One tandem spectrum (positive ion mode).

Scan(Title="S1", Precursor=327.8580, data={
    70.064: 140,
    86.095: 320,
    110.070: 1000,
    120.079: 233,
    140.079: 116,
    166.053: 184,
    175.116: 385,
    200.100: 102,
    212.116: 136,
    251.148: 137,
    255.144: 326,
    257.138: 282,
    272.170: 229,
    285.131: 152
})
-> By mass alone: 86.095 C5H12N+, 70.064 C4H8N+. Possible markers: 86.095 (leucine or isoleucine immonium). Eluted at 3.2 min.

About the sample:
Organism: Mus musculus
Mass spectrometer: maXis
Study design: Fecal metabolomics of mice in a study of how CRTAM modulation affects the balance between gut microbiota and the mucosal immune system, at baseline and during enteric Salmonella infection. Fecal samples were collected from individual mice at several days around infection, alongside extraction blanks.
Time: day 15
Treatment: Salmonella infection
Extract: 50% methanol
Sex: male
Material: feces
Method: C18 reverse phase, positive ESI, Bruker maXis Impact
Health: unhealthy (Salmonella infected)
Data set: SEED - Mouse Fecal Samples
Repository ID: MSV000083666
